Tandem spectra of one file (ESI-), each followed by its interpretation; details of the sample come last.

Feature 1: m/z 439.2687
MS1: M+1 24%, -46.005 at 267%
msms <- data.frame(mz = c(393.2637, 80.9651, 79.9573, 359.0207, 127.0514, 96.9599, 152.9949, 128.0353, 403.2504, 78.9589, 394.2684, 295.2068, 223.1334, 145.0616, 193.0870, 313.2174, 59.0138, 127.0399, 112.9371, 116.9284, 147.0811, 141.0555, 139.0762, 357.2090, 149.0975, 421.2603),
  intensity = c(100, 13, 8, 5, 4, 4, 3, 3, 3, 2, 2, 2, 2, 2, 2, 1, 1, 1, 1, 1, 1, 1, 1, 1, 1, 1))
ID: Tentative composition C24H39O7-. Class: Steroids and steroid derivatives. (p = 0.78). tR 278 s. Energy setting: 30.
Assigned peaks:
  393.2637: C23H37O5-

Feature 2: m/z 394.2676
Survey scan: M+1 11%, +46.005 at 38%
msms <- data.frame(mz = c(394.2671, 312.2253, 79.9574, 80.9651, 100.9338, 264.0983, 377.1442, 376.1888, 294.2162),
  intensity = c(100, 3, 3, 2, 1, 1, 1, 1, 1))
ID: Tentative composition C23H37O5-. The selected precursor is its M+1 isotope peak. tR 278 s. Energy setting: 30.

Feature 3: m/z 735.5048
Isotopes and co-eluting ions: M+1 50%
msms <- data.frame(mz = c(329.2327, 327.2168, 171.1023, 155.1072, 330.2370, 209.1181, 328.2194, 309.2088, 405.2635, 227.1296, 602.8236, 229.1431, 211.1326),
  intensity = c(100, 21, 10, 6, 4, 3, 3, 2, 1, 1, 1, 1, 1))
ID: Fragments with one fitting formula: 171.1023 C9H15O3-, 155.1072 C9H15O2-. Formula candidates: C43H67N4O6- (90% of fragment height). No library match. tR 281 s. Energy setting: 30.

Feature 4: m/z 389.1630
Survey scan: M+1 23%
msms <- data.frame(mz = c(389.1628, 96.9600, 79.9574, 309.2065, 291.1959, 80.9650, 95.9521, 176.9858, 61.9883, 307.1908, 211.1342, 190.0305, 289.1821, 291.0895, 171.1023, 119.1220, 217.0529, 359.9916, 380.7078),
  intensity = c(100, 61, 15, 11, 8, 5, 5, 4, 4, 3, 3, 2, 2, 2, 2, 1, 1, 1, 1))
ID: Likely formula C18H30O7S ([M-H]-, ion C18H29O7S-). (p = 0.87). tR 283 s. Energy setting: 30.
Assigned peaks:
  389.1628: C18H29O7S- precursor
  309.2065: C18H29O4-
  307.1908: C18H27O4-
  291.1959: C18H27O3-
  211.1342: C12H19O3-
  176.9858: C5H5O5S-
  96.9600: HO4S-
  80.9650: HO3S-

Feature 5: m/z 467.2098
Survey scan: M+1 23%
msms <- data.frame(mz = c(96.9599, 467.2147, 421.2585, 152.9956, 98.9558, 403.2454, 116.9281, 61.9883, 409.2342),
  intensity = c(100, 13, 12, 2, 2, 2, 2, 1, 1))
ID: Tentative composition C24H35O7S-. Class: Steroids and steroid derivatives. (p = 0.81). tR 283 s. Energy setting: 30.
Assigned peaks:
  467.2147: C24H35O7S- precursor
  96.9599: HO4S-

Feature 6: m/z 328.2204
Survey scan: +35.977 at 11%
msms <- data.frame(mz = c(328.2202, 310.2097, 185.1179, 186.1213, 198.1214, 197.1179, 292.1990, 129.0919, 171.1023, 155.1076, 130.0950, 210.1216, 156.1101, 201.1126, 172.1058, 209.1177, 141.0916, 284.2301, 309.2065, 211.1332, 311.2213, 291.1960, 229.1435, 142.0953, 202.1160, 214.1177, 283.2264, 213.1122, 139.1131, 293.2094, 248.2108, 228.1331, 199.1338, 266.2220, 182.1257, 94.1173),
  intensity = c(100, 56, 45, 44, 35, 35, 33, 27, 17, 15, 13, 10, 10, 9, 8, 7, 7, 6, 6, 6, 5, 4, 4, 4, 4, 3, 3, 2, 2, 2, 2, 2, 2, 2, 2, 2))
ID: The ion is C18H31O5-. The selected precursor is its M+1 isotope peak. tR 286 s. Energy setting: 30.

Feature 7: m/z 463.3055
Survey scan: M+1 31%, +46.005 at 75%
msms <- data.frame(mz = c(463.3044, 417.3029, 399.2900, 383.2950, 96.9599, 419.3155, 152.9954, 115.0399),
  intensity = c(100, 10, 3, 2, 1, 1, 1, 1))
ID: The ion is C27H43O6-. This scan alone may not settle the call. tR 287 s. Energy setting: 30.

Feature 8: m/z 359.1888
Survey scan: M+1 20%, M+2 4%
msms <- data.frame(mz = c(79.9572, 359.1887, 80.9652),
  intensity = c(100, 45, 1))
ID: Tentative composition C18H31O5S-. (p = 0.67). tR 289 s. Energy setting: 30.
Chance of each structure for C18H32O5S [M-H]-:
  0.18 12-sulfooctadeca-9,12-dienoic acid, CCCCCC=C(CC=CCCCCCCCC(=O)O)S(=O)(=O)O
  0.05 2-sulfooctadeca-9,12-dienoic acid, CCCCCC=CCC=CCCCCCCC(C(=O)O)S(=O)(=O)O
  0.77 none of these

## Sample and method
Source: Mus musculus
Acquired on: Thermo Orbitrap Exploris 120
Dose: 24 mg/kg
Time: 8 weeks
Treatment: sodium fluoride (gavage)
Extract: 80% methanol-water
Material: ileal contents
Strain: C57BL/6J
Dataset: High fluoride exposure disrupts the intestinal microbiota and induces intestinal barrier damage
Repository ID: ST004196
